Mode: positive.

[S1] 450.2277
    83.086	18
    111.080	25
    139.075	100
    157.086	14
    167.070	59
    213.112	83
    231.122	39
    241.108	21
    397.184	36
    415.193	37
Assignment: Ranked ion formulas (unconfirmed): C24H33FNO6+, score 0.65; C27H32NO5+, score 0.35. Assuming C24H33FNO6+: fragment formulas: 231.122 C11H19O5+, 213.112 C11H17O4+, 139.075 C8H11O2+. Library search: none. RT = 214 s

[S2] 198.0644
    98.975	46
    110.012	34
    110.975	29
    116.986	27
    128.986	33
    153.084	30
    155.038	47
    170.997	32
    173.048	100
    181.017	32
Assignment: No confident formula. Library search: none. RT = 26 s

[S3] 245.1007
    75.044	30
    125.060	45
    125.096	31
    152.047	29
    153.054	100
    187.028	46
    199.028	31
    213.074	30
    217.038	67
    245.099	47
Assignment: Losses from the precursor: CH4O to 213.074. Likely formula C11H16O6 ([M+H]+, ion C11H17O6+). This scan alone may not settle the call. RT = 28 s

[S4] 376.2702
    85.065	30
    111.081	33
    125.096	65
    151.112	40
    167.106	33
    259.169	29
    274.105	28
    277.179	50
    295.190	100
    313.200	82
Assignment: Fragments with one fitting formula: 151.112 C10H15O+, 111.081 C7H11O+, 85.065 C5H9O+. Ranked ion formulas (unconfirmed): C19H38NO6+, score 0.36. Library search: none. RT = 240 s

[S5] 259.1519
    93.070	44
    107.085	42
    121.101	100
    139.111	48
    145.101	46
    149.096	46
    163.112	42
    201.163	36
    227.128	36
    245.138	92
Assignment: Main product ions: 245.138 C12H21O5+, 163.112 C11H15O+, 149.096 C10H13O+, 145.101 C11H13+, 139.111 C9H15O+, 93.070 C7H9+. Likely formula C13H22O5 ([M+H]+, ion C13H23O5+). RT = 237 s

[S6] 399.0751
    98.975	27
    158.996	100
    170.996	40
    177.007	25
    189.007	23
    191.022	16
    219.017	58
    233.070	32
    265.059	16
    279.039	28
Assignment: Likely formula C18H14N4O5S ([M+H]+, ion C18H15N4O5S+). RT = 22 s

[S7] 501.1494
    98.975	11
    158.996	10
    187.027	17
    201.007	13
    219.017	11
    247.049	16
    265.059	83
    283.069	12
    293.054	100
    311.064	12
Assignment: Ranked ion formulas (unconfirmed): C15H35O14P2+, score 0.13. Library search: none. RT = 23 s

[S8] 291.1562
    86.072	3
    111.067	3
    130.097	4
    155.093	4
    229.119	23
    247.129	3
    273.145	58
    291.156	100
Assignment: Losses from the precursor: H2O to 273.145. Ranked ion formulas (unconfirmed): C13H19N6O2+, score 0.88; C15H24NaO4+, score 0.11. Top candidate: [M+H]+ of C13H18N6O2. Assuming C13H19N6O2+: fragments: 273.145 C13H17N6O+, 247.129 C11H15N6O+, 229.119 C11H13N6+, 155.093 C6H11N4O+, 130.097 C5H12N3O+, 111.067 C4H7N4+. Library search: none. RT = 142 s

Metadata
Study organism: Homo sapiens
MS platform: Q Exactive
Preparation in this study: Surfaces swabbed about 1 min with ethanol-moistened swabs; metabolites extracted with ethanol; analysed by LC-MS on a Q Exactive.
Setting: house
Material: surface swab
Extract: ethanol
Dataset: Homechem LCMS data
Keywords: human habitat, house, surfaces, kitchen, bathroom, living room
